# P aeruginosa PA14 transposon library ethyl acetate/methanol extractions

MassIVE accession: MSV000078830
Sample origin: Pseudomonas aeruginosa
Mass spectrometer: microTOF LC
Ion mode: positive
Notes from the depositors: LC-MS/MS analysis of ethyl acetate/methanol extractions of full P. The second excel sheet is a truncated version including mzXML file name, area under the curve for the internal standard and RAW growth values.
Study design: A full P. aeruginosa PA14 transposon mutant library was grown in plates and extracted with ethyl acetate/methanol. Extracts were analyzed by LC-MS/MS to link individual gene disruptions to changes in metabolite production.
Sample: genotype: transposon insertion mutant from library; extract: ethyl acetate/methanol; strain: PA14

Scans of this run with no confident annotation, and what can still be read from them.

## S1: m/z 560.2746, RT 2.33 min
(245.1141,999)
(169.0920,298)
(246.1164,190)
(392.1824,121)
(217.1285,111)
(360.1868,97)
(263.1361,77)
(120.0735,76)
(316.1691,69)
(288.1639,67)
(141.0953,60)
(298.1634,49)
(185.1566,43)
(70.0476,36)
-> [M+H]+ of C27H37N5O8; probably CC(N)C(=O)N1CCCC1C(=O)NC(Cc1ccccc1)C(=O)N1CCCC1C(=O)NC(CCC(=O)O)C(=O)O or a near isomer.
Peak formulas, by exact mass: 217.1285: C8H17N4O3+ | 245.1141: C10H17N2O5+ | 288.1639: C11H22N5O4+ | 360.1868: C14H26N5O6+
Structure candidates for C27H37N5O8 [M+H]+, most likely first: CC(N)C(=O)N1CCCC1C(=O)NC(Cc1ccccc1)C(=O)N1CCCC1C(=O)NC(CCC(=O)O)C(=O)O, p=72% | something else, p=28%

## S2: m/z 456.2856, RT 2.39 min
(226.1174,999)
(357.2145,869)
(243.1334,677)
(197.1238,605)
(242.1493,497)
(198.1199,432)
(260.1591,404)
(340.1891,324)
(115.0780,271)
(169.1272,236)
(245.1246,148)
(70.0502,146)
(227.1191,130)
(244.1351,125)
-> Ion C21H38N5O6+, likely [M+H]+ of C21H37N5O6; structure open. A better scan would help confirm this.
Peak formulas, by exact mass: 197.1238: C5H17N4O4+ | 226.1174: C10H16N3O3+ | 242.1493: C11H20N3O3+ | 243.1334: C11H19N2O4+ | 245.1246: C9H17N4O4+ | 260.1591: C11H22N3O4+ (loss of C10H16N2O2) | 357.2145: C16H29N4O5+ (loss of C5H9NO)

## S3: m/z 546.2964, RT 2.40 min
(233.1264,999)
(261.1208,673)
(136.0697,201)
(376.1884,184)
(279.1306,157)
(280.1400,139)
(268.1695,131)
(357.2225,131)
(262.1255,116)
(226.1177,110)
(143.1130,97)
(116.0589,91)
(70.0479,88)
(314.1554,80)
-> Tentatively CC(N)C(=O)NC(C(=O)N1CCCC1C(=O)NC(Cc1ccc(O)cc1)C(=O)N1CCCC1C(=O)O)C(C)C or a related isomer (C27H39N5O7, [M+H]+). Likely class: Polypeptides. A better scan would help confirm this.
Peak formulas, by exact mass: 226.1177: C10H16N3O3+ | 268.1695: C18H22NO+
Structure candidates for C27H39N5O7 [M+H]+, most likely first: CC(N)C(=O)NC(C(=O)N1CCCC1C(=O)NC(Cc1ccc(O)cc1)C(=O)N1CCCC1C(=O)O)C(C)C, p=52% | something else, p=48%

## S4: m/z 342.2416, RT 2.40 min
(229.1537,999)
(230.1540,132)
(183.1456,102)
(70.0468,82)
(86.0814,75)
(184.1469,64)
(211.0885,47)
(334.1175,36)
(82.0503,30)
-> [M+H]+ of C17H31N3O4; probably diprotin A, CCC(C)C(N)C(=O)N1CCCC1C(=O)NC(C(=O)O)C(C)CC or a near isomer.
Peak formulas, by exact mass: 229.1537: C11H21N2O3+ (loss of C6H11NO) | 230.1540: C15H20NO+ (loss of C2H12N2O3)
Structure candidates for C17H31N3O4 [M+H]+, most likely first: diprotin A, CCC(C)C(N)C(=O)N1CCCC1C(=O)NC(C(=O)O)C(C)CC, p=36% | Ile-Pro-Leu, CCC(C)C(N)C(=O)N1CCCC1C(=O)NC(CC(C)C)C(=O)O, p=6% | Leu-Pro-Ile, CCC(C)C(NC(=O)C1CCCN1C(=O)C(N)CC(C)C)C(=O)O, p=5% | something else, p=53%

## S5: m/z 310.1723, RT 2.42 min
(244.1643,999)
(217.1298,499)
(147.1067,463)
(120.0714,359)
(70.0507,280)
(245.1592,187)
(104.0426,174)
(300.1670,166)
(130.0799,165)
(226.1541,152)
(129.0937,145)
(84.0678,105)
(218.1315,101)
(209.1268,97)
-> Ion formula probably C19H21FN3+. A better scan would help confirm this. Much of the strong signal is not assigned to this ion.

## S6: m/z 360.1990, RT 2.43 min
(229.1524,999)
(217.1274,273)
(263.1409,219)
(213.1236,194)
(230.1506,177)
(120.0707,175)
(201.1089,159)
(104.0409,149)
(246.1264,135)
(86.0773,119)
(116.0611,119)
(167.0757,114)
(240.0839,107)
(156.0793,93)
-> Ion formula probably C16H30N3O4S+. A better scan would help confirm this.
Peak formulas, by exact mass: 156.0793: C11H10N+ | 213.1236: C10H17N2O3+ (loss of C6H13NOS) | 217.1274: C11H21O2S+ (loss of C5H9N3O2) | 229.1524: C11H21N2O3+ (loss of C5H9NOS) | 230.1506: C10H20N3O3+ (loss of C6H10OS)
Structure candidates for C16H29N3O4S [M+H]+, most likely first: Met-Pro-Ile, CCC(C)C(NC(=O)C1CCCN1C(=O)C(N)CCSC)C(=O)O, p=24% | Met-Pro-Leu, CSCCC(N)C(=O)N1CCCC1C(=O)NC(CC(C)C)C(=O)O, p=7% | something else, p=69%

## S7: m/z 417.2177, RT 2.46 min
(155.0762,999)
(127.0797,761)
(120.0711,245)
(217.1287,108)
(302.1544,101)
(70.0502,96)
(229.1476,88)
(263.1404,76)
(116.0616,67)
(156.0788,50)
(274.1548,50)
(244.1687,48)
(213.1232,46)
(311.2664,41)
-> Ion C21H29N4O5+, likely [M+H]+ of C21H28N4O5; structure open. A better scan would help confirm this.
Peak formulas, by exact mass: 213.1232: C10H17N2O3+ | 217.1287: C8H17N4O3+ | 244.1687: C16H22NO+ (loss of C5H7N3O4) | 274.1548: C15H20N3O2+ (loss of C6H9NO3)
Structure candidates for C21H28N4O5 [M+H]+, most likely first: NC(Cc1ccccc1)C(=O)N1CCCC1C(=O)NCC(=O)N1CCCC1C(=O)O, p=14% | NCC(=O)N1CCCC1C(=O)NC(Cc1ccccc1)C(=O)N1CCCC1C(=O)O (in silico), p=4% | O=C(CNC(=O)C1CCCN1)NC(Cc1ccccc1)C(=O)N1CCCC1C(=O)O (in silico), p=3% | something else, p=79%

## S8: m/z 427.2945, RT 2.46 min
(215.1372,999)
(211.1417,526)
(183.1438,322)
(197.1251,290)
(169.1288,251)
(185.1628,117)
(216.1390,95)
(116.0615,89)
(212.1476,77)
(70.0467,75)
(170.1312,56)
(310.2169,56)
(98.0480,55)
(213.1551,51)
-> Ion C21H39N4O5+, likely [M+H]+ of C21H38N4O5; structure open. Likely class: Polypeptides. A better scan would help confirm this.
Peak formulas, by exact mass: 185.1628: C10H21N2O+ | 197.1251: C5H17N4O4+ | 215.1372: C10H19N2O3+
Structure candidates for C21H38N4O5 [M+H]+, most likely first: CC(C)CC(N)C(=O)NC(C(=O)N1CCCC1C(=O)NC(C(=O)O)C(C)C)C(C)C (in silico), p=4% | CC(C)CC(NC(=O)C(N)C(C)C)C(=O)N1CCCC1C(=O)NC(C(=O)O)C(C)C, p=3% | CCC(C)C(N)C(=O)NC(C(=O)N1CCCC1C(=O)NC(C(=O)O)C(C)C)C(C)C (in silico), p=3% | CCC(C)C(NC(=O)C(N)C(C)C)C(=O)N1CCCC1C(=O)NC(C(=O)O)C(C)C (in silico), p=3% | something else, p=87%

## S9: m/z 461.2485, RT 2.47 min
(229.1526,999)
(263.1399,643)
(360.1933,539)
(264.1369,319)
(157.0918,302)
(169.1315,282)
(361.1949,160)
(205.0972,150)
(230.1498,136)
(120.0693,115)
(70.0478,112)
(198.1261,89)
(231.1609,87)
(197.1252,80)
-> Ion formula probably C20H37N4O6S+. A better scan would help confirm this.
Peak formulas, by exact mass: 197.1252: C5H17N4O4+ | 198.1261: C14H16N+ | 205.0972: C11H13N2O2+ | 229.1526: C11H21N2O3+ | 230.1498: C10H20N3O3+
Structure candidates for C20H36N4O6S [M+H]+, most likely first: CCC(C)C(NC(=O)C1CCCN1C(=O)C(CCSC)NC(=O)C(N)C(C)O)C(=O)O (in silico), p=7% | CSCCC(NC(=O)C(N)C(C)O)C(=O)N1CCCC1C(=O)NC(CC(C)C)C(=O)O (in silico), p=3% | something else, p=90%

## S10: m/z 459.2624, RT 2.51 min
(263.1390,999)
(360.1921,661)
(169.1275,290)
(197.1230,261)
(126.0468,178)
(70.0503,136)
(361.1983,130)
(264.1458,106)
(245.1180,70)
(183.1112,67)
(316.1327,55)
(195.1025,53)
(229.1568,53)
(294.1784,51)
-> Ion formula probably C24H35N4O5+. A better scan would help confirm this.
Peak formulas, by exact mass: 183.1112: C9H15N2O2+ | 195.1025: C11H15O3+ | 197.1230: C5H17N4O4+ | 245.1180: C15H17O3+ | 263.1390: C14H19N2O3+ (loss of C10H16N2O2) | 294.1784: C15H24N3O3+ (loss of C9H11NO2) | 360.1921: C19H26N3O4+ (loss of C5H9NO)
Structure candidates for C24H34N4O5 [M+H]+, most likely first: CC(C)C(N)C(=O)N1CCCC1C(=O)N1CCCC1C(=O)NC(Cc1ccccc1)C(=O)O (in silico), p=7% | CC(C)C(NC(=O)C1CCCN1)C(=O)N1CCCC1C(=O)NC(Cc1ccccc1)C(=O)O (in silico), p=4% | something else, p=89%

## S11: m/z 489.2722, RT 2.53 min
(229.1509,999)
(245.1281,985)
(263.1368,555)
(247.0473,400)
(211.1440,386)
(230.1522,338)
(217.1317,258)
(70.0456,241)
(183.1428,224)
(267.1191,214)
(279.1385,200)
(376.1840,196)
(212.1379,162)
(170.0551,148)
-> Composition C25H37N4O6+; not identified further. Likely class: Polypeptides. A better scan would help confirm this.
Peak formulas, by exact mass: 170.0551: C6H8N3O3+ | 211.1440: C11H19N2O2+ | 212.1379: C10H18N3O2+ | 245.1281: C14H17N2O2+ | 267.1191: C21H15+ | 279.1385: C19H19O2+ | 376.1840: C19H26N3O5+ (loss of C6H11NO)

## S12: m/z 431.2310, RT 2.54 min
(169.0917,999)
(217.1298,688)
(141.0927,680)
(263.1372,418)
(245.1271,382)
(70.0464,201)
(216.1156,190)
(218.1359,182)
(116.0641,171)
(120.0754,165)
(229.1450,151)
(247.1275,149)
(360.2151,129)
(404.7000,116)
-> Ion C22H31N4O5+, likely [M+H]+ of C22H30N4O5; structure open. Likely class: Polypeptides. A better scan would help confirm this.
Peak formulas, by exact mass: 120.0754: C3H10N3O2+ | 141.0927: C8H13O2+ | 217.1298: C8H17N4O3+ | 247.1275: C10H19N2O5+ (loss of C12H12N2) | 360.2151: C21H30NO4+ (loss of CHN3O)
Structure candidates for C22H30N4O5 [M+H]+, most likely first: CC(N)C(=O)N1CCCC1C(=O)NC(Cc1ccccc1)C(=O)N1CCCC1C(=O)O (in silico), p=17% | something else, p=83%

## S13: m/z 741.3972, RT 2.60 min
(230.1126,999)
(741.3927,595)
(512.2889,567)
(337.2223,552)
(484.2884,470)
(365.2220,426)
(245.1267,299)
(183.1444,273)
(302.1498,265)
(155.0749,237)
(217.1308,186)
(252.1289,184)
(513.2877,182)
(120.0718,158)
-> Tentatively CCC(C)C(NC(=O)C1CCCN1C(=O)CNC(=O)C1CCCN1C(=O)C(N)Cc1ccccc1)C(=O)N1CCCC1C(=O)NC(CC(N)=O)C(=O)O or a related isomer (C36H52N8O9, [M+H]+).
Peak formulas, by exact mass: 252.1289: C7H18N5O5+ | 302.1498: C16H20N3O3+ | 741.3927: C36H53N8O9+ precursor
Structure candidates for C36H52N8O9 [M+H]+, most likely first: CCC(C)C(NC(=O)C1CCCN1C(=O)CNC(=O)C1CCCN1C(=O)C(N)Cc1ccccc1)C(=O)N1CCCC1C(=O)NC(CC(N)=O)C(=O)O, p=61% | CC(C)CC(NC(=O)C1CCCN1C(=O)CNC(=O)C1CCCN1C(=O)C(N)Cc1ccccc1)C(=O)N1CCCC1C(=O)NC(CC(N)=O)C(=O)O (in silico), p=3% | something else, p=36%

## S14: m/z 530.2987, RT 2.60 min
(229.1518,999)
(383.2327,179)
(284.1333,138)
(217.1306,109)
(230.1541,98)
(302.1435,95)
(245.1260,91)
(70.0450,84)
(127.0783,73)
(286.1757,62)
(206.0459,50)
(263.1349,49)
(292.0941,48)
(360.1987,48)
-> Ion C27H40N5O6+, likely [M+H]+ of C27H39N5O6; structure open. A better scan would help confirm this.
Peak formulas, by exact mass: 217.1306: C8H17N4O3+ | 263.1349: C9H19N4O5+ | 284.1333: C11H18N5O4+ | 286.1757: C13H24N3O4+ | 292.0941: C13H14N3O5+ | 302.1435: C11H20N5O5+
Structure candidates for C27H39N5O6 [M+H]+, most likely first: CCC(C)C(NC(=O)C1CCCN1C(=O)CNC(=O)C1CCCN1C(=O)C(N)Cc1ccccc1)C(=O)O, p=26% | CC(C)CC(NC(=O)C1CCCN1C(=O)CNC(=O)C1CCCN1C(=O)C(N)Cc1ccccc1)C(=O)O (in silico), p=6% | CCC(C)C(NC(=O)C1CCCN1C(=O)C(Cc1ccccc1)NC(=O)C1CCCN1C(=O)CN)C(=O)O, p=3% | something else, p=65%

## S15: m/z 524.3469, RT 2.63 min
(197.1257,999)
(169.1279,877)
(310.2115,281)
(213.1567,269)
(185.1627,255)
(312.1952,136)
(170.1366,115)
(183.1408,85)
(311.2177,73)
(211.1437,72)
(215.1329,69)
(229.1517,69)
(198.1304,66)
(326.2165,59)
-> Tentatively CC(C)CC(NC(=O)C(N)C(C)C)C(=O)N1CCCC1C(=O)NC(C(=O)N1CCCC1C(=O)O)C(C)C or a related isomer (C26H45N5O6, [M+H]+). Likely class: Polypeptides. A better scan would help confirm this.
Peak formulas, by exact mass: 197.1257: C5H17N4O4+ | 211.1437: C11H19N2O2+ | 312.1952: C15H26N3O4+ | 326.2165: C15H28N5O3+ (loss of C11H18O3)
Structure candidates for C26H45N5O6 [M+H]+, most likely first: CC(C)CC(NC(=O)C(N)C(C)C)C(=O)N1CCCC1C(=O)NC(C(=O)N1CCCC1C(=O)O)C(C)C, p=53% | CCC(C)C(NC(=O)C(N)C(C)C)C(=O)N1CCCC1C(=O)NC(C(=O)N1CCCC1C(=O)O)C(C)C (in silico), p=3% | something else, p=44%

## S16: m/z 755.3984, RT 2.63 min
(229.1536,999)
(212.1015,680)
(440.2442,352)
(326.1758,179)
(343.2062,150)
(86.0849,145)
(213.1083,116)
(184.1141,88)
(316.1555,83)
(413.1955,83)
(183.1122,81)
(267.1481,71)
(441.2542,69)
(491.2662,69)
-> Ion C33H55N8O12+, likely [M+H]+ of C33H54N8O12; structure open. A better scan would help confirm this.

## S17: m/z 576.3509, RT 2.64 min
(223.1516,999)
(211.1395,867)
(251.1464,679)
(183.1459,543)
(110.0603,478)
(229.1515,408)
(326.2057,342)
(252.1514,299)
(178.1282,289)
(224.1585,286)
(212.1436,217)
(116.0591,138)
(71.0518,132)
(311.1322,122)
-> Ion formula probably C28H46N7O6+.
Peak formulas, by exact mass: 110.0603: C6H8NO+ | 178.1282: C5H16N5O2+ | 211.1395: C6H19N4O4+ | 224.1585: C8H22N3O4+
Structure candidates for C28H45N7O6 [M+H]+, most likely first: CC(C)CC(NC(=O)C1CCCN1C(=O)C(CC(C)C)NC(=O)C(N)Cc1cnc[nH]1)C(=O)N1CCCC1C(=O)O, p=32% | CC(C)CC(N)C(=O)NC(Cc1cnc[nH]1)C(=O)N1CCCC1C(=O)NC(CC(C)C)C(=O)N1CCCC1C(=O)O (in silico), p=3% | something else, p=65%

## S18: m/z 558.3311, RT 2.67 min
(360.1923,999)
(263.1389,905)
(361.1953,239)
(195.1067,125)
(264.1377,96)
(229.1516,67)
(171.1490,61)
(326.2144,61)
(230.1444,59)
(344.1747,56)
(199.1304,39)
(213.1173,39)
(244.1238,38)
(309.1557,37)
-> Ion C29H44N5O6+, likely [M+H]+ of C29H43N5O6; structure open. Likely class: Polypeptides. A better scan would help confirm this.
Peak formulas, by exact mass: 171.1490: C9H19N2O+ | 195.1067: C5H15N4O4+ | 263.1389: C14H19N2O3+ | 264.1377: C18H18NO+ | 326.2144: C21H28NO2+ | 344.1747: C17H22N5O3+ | 360.1923: C19H26N3O4+ (loss of C10H18N2O2)

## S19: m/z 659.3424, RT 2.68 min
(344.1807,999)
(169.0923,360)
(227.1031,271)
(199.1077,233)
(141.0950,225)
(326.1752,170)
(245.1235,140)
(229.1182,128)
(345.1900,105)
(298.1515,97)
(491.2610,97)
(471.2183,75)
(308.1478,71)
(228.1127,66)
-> Ion C32H47N6O9+, likely [M+H]+ of C32H46N6O9; structure open. Likely class: Carboxylic acids and derivatives. A better scan would help confirm this.
Peak formulas, by exact mass: 199.1077: C9H15N2O3+ | 228.1127: C13H14N3O+ | 245.1235: C9H17N4O4+ | 326.1752: C20H24NO3+
Structure candidates for C32H46N6O9 [M+H]+, most likely first: CC(N)C(=O)N1CCCC1C(=O)NC(Cc1ccccc1)C(=O)N1CCCC1C(=O)NC(CCC(=O)O)C(=O)NC(C(=O)O)C(C)C (in silico), p=20% | something else, p=80%

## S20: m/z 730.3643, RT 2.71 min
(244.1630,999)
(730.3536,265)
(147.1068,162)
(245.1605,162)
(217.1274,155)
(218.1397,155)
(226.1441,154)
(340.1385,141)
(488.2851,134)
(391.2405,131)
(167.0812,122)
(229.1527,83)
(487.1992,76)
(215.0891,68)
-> Ion C35H52N7O8S+, likely [M+H]+ of C35H51N7O8S; structure open. A better scan would help confirm this.
Peak formulas, by exact mass: 167.0812: C8H11N2O2+ | 229.1527: C11H21N2O3+ | 244.1630: C11H22N3O3+ | 245.1605: C10H21N4O3+ | 730.3536: C35H52N7O8S+ precursor
Structure candidates for C35H51N7O8S [M+H]+, most likely first: CSCCC(NC(=O)C1CCC(=O)N1)C(=O)N1CCCC1C(=O)NC(Cc1ccccc1)C(=O)N1CCCC1C(=O)NC(CCCCN)C(=O)O (in silico), p=20% | something else, p=80%

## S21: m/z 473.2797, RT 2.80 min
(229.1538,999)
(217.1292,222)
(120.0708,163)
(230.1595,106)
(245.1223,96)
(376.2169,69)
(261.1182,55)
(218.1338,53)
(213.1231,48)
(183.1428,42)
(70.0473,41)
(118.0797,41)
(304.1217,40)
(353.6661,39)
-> Ion C25H37N4O5+, likely [M+H]+ of C25H36N4O5; structure open. Likely class: Polypeptides. A better scan would help confirm this.
Peak formulas, by exact mass: 213.1231: C10H17N2O3+ | 217.1292: C8H17N4O3+ | 229.1538: C11H21N2O3+ | 245.1223: C9H17N4O4+ | 261.1182: C9H17N4O5+
Structure candidates for C25H36N4O5 [M+H]+, most likely first: CCC(C)C(NC(=O)C1CCCN1C(=O)C(Cc1ccccc1)NC(=O)C1CCCN1)C(=O)O (in silico), p=15% | CC(C)CC(NC(=O)C1CCCN1C(=O)C(Cc1ccccc1)NC(=O)C1CCCN1)C(=O)O (in silico), p=3% | something else, p=82%

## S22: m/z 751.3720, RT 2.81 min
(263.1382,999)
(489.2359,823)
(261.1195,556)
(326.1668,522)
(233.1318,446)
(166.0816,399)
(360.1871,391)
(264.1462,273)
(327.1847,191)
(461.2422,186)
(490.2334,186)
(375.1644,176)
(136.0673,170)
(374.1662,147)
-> Tentatively CC(C)C(NC(=O)C1CCCN1C(=O)C(N)Cc1ccc(O)cc1)C(=O)NC(CCC(=O)O)C(=O)N1CCCC1C(=O)NC(Cc1ccccc1)C(=O)O or a related isomer (C38H50N6O10, [M+H]+). A better scan would help confirm this.
Peak formulas, by exact mass: 166.0816: C4H12N3O4+ | 233.1318: C18H17+ | 261.1195: C9H17N4O5+ | 263.1382: C14H19N2O3+
Structure candidates for C38H50N6O10 [M+H]+, most likely first: CC(C)C(NC(=O)C1CCCN1C(=O)C(N)Cc1ccc(O)cc1)C(=O)NC(CCC(=O)O)C(=O)N1CCCC1C(=O)NC(Cc1ccccc1)C(=O)O, p=54% | something else, p=46%

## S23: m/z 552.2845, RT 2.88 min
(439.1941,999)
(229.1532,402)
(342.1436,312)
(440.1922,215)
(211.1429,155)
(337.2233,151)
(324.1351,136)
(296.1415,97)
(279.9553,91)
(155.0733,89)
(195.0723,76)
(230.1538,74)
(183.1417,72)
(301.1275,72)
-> Ion C27H39N5NaO6+, likely [M+Na]+ of C27H39N5O6; structure open. A better scan would help confirm this.
Structure candidates for C27H39N5O6 [M+Na]+, most likely first: CC(C)CC(NC(=O)C1CCCN1C(=O)C(Cc1ccccc1)NC(=O)C1CCCN1C(=O)CN)C(=O)O, p=4% | CCC(C)C(NC(=O)C1CCCN1C(=O)C(Cc1ccccc1)NC(=O)C1CCCN1C(=O)CN)C(=O)O, p=4% | CCC(C)C(NC(=O)C1CCCN1C(=O)C(Cc1ccccc1)NC(=O)CNC(=O)C1CCCN1)C(=O)O (in silico), p=4% | something else, p=88%

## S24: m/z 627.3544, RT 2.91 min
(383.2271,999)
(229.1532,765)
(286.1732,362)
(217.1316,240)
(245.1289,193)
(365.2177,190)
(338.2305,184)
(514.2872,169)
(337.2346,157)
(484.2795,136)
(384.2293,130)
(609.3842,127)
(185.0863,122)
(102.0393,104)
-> Ion formula probably C32H47N6O7+.
Peak formulas, by exact mass: 229.1532: C11H21N2O3+ | 245.1289: C14H17N2O2+
Structure candidates for C32H46N6O7 [M+H]+, most likely first: Isoleucine, L-prolyl-phenylalanyl-prolylglycyl-prolyl-, CCC(C)C(NC(=O)C1CCCN1C(=O)CNC(=O)C1CCCN1C(=O)C(Cc1ccccc1)NC(=O)C1CCCN1)C(=O)O, p=39% | something else, p=61%

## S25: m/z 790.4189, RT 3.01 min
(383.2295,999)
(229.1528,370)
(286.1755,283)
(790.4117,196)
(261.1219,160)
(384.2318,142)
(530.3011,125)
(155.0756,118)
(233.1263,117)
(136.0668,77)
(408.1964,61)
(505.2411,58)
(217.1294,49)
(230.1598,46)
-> Tentatively CCC(C)C(NC(=O)C1CCCN1C(=O)CNC(=O)C1CCCN1C(=O)C(Cc1ccccc1)NC(=O)C1CCCN1C(=O)C(N)Cc1ccc(O)cc1)C(=O)O or a related isomer (C41H55N7O9, [M+H]+).
Peak formulas, by exact mass: 217.1294: C8H17N4O3+ | 229.1528: C11H21N2O3+ | 230.1598: C9H20N5O2+ | 790.4117: C41H56N7O9+ precursor
Structure candidates for C41H55N7O9 [M+H]+, most likely first: CCC(C)C(NC(=O)C1CCCN1C(=O)CNC(=O)C1CCCN1C(=O)C(Cc1ccccc1)NC(=O)C1CCCN1C(=O)C(N)Cc1ccc(O)cc1)C(=O)O, p=61% | CC(C)CC(NC(=O)C1CCCN1C(=O)CNC(=O)C1CCCN1C(=O)C(Cc1ccccc1)NC(=O)C1CCCN1C(=O)C(N)Cc1ccc(O)cc1)C(=O)O (in silico), p=3% | something else, p=36%

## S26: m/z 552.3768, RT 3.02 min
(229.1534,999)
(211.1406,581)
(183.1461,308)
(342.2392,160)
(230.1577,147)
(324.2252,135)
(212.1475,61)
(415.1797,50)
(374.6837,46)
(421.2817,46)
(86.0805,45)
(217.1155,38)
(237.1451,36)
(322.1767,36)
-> Ion C28H50N5O6+, likely [M+H]+ of C28H49N5O6; structure open.
Peak formulas, by exact mass: 211.1406: C6H19N4O4+ | 229.1534: C11H21N2O3+
Structure candidates for C28H49N5O6 [M+H]+, most likely first: CC(C)CC(N)C(=O)N1CCCC1C(=O)NC(CC(C)C)C(=O)N1CCCC1C(=O)NC(CC(C)C)C(=O)O, p=15% | CCC(C)C(N)C(=O)N1CCCC1C(=O)NC(C(=O)N1CCCC1C(=O)NC(C(=O)O)C(C)CC)C(C)CC (in silico), p=3% | something else, p=82%

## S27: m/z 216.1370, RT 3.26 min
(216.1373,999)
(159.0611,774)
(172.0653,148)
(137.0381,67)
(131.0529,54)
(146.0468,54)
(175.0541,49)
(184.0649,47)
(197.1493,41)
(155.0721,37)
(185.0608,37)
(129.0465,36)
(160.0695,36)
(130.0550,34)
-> Ion formula probably C14H18NO+. A better scan would help confirm this.

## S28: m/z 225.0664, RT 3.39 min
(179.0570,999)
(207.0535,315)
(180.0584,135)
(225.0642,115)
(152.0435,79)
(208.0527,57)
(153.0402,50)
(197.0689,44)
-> Composition C13H9N2O2+; not identified further. A better scan would help confirm this.

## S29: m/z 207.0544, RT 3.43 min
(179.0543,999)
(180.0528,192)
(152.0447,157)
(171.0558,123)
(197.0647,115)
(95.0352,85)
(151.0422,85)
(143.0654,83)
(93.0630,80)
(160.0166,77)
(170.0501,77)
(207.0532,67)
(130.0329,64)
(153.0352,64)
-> Composition C13H7N2O+; not identified further. A better scan would help confirm this. Much of the strong signal is not assigned to this ion.
